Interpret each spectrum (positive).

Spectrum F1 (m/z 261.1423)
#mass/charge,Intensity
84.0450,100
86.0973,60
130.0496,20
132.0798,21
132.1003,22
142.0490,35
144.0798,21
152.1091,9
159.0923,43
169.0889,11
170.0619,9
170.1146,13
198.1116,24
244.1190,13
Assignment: Losses from the precursor: C5H7NO3 to 132.1003. Small ions: 144.0798 C10H10N+, 142.0490 C6H8NO3+, 132.0798 C9H10N+, 130.0496 C5H8NO3+. Retention 69 s.

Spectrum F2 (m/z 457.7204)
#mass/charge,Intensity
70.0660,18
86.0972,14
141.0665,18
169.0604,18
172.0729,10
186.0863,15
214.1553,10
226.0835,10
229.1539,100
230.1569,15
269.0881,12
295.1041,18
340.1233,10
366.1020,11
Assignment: Not annotated. Retention 137 s.

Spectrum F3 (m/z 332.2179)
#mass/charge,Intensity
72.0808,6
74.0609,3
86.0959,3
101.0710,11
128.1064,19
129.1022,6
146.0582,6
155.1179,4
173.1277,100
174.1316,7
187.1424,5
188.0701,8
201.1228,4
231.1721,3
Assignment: C15H30N3O5+; most likely C15H29N3O5 as [M+H]+. No structure assigned. Class: Carboxylic acids and derivatives. Retention 146 s.
Possible structures for C15H29N3O5 [M+H]+ (probability): Thr-Val-Ile, CCC(C)C(NC(=O)C(NC(=O)C(N)C(C)O)C(C)C)C(=O)O 0.19; Thr-Val-Leu, CC(C)CC(NC(=O)C(NC(=O)C(N)C(C)O)C(C)C)C(=O)O 0.17; something else 0.64
Peaks: 173.1277: C8H17N2O2+; 155.1179: C8H15N2O+; 129.1022: C6H13N2O+; 128.1064: C7H14NO+; 101.0710: C4H9N2O+; 72.0808: C4H10N+

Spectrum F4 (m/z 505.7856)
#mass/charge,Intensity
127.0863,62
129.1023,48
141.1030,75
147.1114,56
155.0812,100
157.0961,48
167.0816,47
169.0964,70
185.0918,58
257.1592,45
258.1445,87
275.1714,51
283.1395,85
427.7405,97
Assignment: Small ions: 129.1023 C6H13N2O+. Retention 153 s.

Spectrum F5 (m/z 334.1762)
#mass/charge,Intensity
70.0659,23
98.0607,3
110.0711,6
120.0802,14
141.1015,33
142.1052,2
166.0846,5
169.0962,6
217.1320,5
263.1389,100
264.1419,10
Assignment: [M+H]+ of C17H23N3O4; probably Ala-Pro-Phe, CC(N)C(=O)N1CCCC1C(=O)NC(Cc1ccccc1)C(=O)O or a near isomer. Class: Polypeptides. Retention 155 s.
Possible structures for C17H23N3O4 [M+H]+ (probability): Ala-Pro-Phe, CC(N)C(=O)N1CCCC1C(=O)NC(Cc1ccccc1)C(=O)O 0.74; something else 0.26
Peaks: 263.1389: C14H19N2O3+ (C3H5NO lost); 217.1320: C13H17N2O+; 169.0962: C8H13N2O2+; 141.1015: C7H13N2O+; 120.0802: C8H10N+; 110.0711: C5H8N3+; 70.0659: C4H8N+

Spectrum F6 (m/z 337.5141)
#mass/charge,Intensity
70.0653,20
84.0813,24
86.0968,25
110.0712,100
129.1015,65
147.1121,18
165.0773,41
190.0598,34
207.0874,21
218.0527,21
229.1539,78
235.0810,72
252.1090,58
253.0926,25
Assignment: Small ions: 86.0968 C5H12N+, 84.0813 C5H10N+, 70.0653 C4H8N+. Possible markers: 86.0968 (leucine or isoleucine immonium), 84.0813 (lysine or pipecolate immonium), 70.0653 (proline immonium). Retention 165 s.

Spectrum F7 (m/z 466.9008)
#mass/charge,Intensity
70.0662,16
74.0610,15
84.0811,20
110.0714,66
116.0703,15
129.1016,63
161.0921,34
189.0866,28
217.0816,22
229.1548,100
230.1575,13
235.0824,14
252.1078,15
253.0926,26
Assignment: Small ions: 116.0703 C5H10NO2+, 84.0811 C5H10N+. Possible markers: 84.0811 (lysine or pipecolate immonium). Retention 168 s.

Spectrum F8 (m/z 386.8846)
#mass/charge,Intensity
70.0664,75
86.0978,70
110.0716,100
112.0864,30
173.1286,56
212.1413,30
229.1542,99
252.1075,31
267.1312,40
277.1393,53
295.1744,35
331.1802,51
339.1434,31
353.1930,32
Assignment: Small ions: 112.0864 C5H10N3+. Retention 168 s.

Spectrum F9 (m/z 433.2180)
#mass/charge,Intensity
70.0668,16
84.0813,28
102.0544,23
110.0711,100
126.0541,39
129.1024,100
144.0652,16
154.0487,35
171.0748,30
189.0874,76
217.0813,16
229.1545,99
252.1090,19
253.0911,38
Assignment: Small ions: 144.0652 C6H10NO3+, 129.1024 C6H13N2O+, 102.0544 C4H8NO2+, 84.0813 C5H10N+. Possible markers: 84.0813 (lysine or pipecolate immonium). Retention 168 s.

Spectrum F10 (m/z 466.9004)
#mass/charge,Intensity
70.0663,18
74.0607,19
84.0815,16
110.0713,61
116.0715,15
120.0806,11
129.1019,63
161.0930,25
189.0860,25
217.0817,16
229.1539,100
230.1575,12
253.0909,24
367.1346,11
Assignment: Small ions: 120.0806 C8H10N+, 84.0815 C5H10N+, 74.0607 C3H8NO+. Possible markers: 84.0815 (lysine or pipecolate immonium). Retention 169 s.

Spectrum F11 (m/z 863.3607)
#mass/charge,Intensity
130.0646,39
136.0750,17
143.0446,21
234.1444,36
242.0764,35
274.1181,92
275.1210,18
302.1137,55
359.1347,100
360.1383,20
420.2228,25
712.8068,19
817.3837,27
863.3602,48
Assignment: Small ions: 143.0446 C5H7N2O3+, 130.0646 C9H8N+. Possible markers: 130.0646 (indole methylene). Retention 196 s.

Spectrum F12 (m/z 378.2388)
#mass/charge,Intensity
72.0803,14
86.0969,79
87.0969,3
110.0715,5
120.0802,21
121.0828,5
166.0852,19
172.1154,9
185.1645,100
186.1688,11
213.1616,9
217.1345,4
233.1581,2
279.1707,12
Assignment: Tentatively Val-Ile-Phe, CCC(C)C(NC(=O)C(N)C(C)C)C(=O)NC(Cc1ccccc1)C(=O)O or a related isomer (C20H31N3O4, [M+H]+). Class: Polypeptides. Retention 202 s.
Possible structures for C20H31N3O4 [M+H]+ (probability): Val-Leu-Phe, CC(C)CC(NC(=O)C(N)C(C)C)C(=O)NC(Cc1ccccc1)C(=O)O 0.19; Val-Ile-Phe, CCC(C)C(NC(=O)C(N)C(C)C)C(=O)NC(Cc1ccccc1)C(=O)O 0.08; something else 0.73
Peaks: 279.1707: C15H23N2O3+ (C5H9NO lost); 185.1645: C10H21N2O+; 166.0852: C9H12NO2+; 120.0802: C8H10N+; 110.0715: C5H8N3+; 86.0969: C5H12N+; 72.0803: C4H10N+

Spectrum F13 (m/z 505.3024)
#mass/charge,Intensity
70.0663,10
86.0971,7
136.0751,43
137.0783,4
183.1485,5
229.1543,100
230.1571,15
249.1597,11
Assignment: Tentatively CCC(C)C(NC(=O)C1CCCN1C(=O)C(NC(=O)C(N)Cc1ccc(O)cc1)C(C)CC)C(=O)O or a related isomer (C26H40N4O6, [M+H]+). Retention 207 s.
Peaks: 249.1597: C14H21N2O2+; 229.1543: C11H21N2O3+; 183.1485: C10H19N2O+; 136.0751: C8H10NO+; 86.0971: C5H12N+

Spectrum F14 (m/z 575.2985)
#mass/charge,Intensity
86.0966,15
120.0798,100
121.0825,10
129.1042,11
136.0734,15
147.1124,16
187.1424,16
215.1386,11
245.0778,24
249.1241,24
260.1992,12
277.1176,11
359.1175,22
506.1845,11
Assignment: Small ions: 147.1124 C6H15N2O2+, 120.0798 C8H10N+, 86.0966 C5H12N+. Possible markers: 120.0798 (phenylalanine immonium). Retention 212 s.

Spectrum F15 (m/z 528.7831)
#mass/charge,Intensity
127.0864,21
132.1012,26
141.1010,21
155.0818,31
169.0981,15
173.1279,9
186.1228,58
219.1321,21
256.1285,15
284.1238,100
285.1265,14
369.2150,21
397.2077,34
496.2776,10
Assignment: Unknown. Retention 224 s.

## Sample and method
Organism or sample type: Mus musculus
Instrument: impact
Preparation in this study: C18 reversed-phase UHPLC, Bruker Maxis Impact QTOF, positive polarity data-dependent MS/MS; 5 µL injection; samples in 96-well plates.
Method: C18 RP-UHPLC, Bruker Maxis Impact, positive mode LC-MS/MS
